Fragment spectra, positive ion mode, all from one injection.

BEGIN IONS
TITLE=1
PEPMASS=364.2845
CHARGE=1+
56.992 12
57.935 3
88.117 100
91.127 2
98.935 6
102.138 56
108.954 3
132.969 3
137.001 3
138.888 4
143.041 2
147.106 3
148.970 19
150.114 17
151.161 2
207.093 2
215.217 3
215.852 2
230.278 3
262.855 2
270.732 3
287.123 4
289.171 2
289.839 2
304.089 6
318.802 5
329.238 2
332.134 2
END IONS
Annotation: Ion formula probably C22H38NO3+. Some main peaks are unassigned, so the spectrum may be mixed. Elutes at 49.9 min.

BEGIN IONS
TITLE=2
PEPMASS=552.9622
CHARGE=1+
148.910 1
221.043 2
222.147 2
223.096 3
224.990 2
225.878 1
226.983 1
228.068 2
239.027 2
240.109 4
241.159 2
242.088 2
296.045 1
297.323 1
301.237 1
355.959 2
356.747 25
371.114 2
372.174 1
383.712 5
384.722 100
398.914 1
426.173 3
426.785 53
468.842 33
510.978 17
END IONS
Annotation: Likely inorganic or metal-containing ion. Elutes at 49.9 min.

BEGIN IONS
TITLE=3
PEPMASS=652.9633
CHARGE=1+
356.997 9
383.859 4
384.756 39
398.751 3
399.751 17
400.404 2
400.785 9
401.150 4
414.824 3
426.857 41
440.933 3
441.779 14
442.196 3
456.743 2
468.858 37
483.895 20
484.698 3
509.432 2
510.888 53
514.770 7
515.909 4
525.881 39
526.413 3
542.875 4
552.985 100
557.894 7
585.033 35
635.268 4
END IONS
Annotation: Likely inorganic or metal-containing ion. Elutes at 49.9 min.

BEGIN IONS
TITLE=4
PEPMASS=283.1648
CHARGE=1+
54.962 11
88.075 37 C4H10NO+
142.085 100 C7H12NO2+
END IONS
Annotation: Ion formula probably C14H23N2O4+. A better scan would help confirm this. Elutes at 49.9 min.

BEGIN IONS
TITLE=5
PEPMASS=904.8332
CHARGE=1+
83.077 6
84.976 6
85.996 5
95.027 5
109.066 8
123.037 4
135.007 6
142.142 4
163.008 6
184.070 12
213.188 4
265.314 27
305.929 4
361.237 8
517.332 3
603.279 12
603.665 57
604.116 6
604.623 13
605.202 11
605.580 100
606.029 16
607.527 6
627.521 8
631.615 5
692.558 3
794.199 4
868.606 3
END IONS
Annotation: Ion formula probably C57H110NO6+. Elutes at 49.9 min.

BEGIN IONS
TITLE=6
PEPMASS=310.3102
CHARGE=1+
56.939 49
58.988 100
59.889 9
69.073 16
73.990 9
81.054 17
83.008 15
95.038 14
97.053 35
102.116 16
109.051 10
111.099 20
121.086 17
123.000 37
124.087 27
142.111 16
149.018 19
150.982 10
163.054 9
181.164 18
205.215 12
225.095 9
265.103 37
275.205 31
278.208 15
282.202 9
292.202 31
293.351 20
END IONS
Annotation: Ion formula probably C20H40NO+. Some main peaks are unassigned, so the spectrum may be mixed. Elutes at 49.9 min.

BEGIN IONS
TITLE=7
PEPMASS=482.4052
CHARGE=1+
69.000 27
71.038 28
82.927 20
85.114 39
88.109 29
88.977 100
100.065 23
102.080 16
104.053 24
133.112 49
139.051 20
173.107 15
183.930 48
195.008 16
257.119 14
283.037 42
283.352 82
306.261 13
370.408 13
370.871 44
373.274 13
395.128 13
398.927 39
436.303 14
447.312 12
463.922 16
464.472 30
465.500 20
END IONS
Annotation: Unassigned. Elutes at 49.9 min.

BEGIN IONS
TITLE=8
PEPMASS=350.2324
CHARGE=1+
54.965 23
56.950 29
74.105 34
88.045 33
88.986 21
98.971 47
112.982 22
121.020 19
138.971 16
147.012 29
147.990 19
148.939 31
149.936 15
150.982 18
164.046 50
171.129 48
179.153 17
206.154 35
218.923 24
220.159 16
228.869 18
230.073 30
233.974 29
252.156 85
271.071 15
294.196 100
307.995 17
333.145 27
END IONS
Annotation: Ion formula probably C20H32NO4+. Some main peaks are unassigned, so the spectrum may be mixed. Elutes at 49.9 min.

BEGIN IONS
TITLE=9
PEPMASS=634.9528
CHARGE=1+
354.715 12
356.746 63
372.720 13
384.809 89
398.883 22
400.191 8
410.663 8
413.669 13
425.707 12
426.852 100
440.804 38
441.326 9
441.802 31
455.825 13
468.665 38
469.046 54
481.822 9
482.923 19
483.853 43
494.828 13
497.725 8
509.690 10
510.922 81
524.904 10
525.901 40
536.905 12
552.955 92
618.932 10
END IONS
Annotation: Likely inorganic or metal-containing ion. Elutes at 49.9 min.

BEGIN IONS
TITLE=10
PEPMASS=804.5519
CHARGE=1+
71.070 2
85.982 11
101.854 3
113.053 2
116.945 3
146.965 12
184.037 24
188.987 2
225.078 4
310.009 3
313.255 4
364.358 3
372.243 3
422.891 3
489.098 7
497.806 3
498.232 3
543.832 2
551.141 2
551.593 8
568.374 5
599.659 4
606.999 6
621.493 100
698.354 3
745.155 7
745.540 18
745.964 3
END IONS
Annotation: Ion formula probably C44H80NNaO8P+. Elutes at 49.9 min.

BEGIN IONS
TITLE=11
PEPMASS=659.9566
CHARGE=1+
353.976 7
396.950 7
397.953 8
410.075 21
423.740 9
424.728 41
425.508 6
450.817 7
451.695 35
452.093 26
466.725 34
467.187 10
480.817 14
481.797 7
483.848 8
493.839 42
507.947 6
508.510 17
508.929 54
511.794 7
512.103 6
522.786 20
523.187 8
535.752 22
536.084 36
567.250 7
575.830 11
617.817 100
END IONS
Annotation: Likely inorganic or metal-containing ion. Elutes at 49.9 min.

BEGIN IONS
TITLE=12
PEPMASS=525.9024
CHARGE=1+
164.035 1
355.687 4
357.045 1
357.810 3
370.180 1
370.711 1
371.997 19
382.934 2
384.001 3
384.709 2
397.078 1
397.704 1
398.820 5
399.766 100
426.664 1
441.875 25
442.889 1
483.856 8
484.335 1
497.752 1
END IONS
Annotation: Likely inorganic or metal-containing ion. Elutes at 49.9 min.

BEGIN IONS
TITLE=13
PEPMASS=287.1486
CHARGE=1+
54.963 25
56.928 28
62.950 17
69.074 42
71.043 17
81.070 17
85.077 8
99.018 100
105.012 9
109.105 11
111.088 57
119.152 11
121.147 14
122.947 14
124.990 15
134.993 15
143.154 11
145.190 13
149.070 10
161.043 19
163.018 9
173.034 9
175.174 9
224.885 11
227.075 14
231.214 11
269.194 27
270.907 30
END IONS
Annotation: No annotation. Elutes at 49.9 min.

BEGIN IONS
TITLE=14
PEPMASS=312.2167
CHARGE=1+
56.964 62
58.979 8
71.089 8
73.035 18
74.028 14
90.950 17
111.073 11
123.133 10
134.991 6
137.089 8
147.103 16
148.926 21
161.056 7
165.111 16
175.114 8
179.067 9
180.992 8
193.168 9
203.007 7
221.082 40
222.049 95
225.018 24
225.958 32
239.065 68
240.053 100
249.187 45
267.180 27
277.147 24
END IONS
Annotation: Ion formula probably C17H30NO4+. Some main peaks are unassigned, so the spectrum may be mixed. Elutes at 49.9 min.

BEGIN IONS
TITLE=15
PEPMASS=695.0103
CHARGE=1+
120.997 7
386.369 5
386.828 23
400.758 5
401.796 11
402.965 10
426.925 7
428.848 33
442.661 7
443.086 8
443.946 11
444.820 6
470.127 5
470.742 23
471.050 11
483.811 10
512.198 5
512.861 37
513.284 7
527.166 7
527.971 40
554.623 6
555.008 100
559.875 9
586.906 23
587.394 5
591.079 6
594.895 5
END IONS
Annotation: Likely inorganic or metal-containing ion. Elutes at 49.9 min.

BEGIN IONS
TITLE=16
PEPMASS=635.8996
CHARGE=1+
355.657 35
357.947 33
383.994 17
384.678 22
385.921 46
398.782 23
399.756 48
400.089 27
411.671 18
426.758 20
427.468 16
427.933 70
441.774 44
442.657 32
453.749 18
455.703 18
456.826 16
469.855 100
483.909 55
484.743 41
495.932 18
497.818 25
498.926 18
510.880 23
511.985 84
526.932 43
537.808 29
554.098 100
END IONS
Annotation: Likely inorganic or metal-containing ion. Elutes at 49.9 min.

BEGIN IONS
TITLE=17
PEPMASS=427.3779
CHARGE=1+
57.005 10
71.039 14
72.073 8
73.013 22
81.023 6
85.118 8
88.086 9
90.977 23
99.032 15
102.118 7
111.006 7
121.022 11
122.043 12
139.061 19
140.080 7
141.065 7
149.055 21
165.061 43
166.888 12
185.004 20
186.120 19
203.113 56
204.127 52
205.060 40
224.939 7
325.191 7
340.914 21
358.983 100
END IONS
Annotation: Ion formula C26H51O4+; adduct and structure open. A better scan would help confirm this. Some main peaks are unassigned, so the spectrum may be mixed. Elutes at 49.9 min.

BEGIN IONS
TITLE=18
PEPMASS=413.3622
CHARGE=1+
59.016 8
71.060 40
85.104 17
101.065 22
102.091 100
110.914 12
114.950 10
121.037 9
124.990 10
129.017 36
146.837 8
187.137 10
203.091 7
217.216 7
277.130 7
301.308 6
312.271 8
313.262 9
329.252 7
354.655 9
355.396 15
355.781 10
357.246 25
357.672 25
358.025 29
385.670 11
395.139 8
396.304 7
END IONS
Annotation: No annotation. Elutes at 49.9 min.

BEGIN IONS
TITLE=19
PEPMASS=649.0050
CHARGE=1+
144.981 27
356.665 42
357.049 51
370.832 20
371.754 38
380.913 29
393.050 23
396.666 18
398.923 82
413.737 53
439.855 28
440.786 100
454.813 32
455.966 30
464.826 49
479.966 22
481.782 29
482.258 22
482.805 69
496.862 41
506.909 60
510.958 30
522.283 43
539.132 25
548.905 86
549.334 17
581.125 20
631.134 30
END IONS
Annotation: Likely inorganic or metal-containing ion. Elutes at 49.9 min.

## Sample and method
Species: Homo sapiens
Mass spectrometer: Orbitrap Eclipse
Material: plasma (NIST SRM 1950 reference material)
Method: MS/MS in quadrupole linear ion trap
Study: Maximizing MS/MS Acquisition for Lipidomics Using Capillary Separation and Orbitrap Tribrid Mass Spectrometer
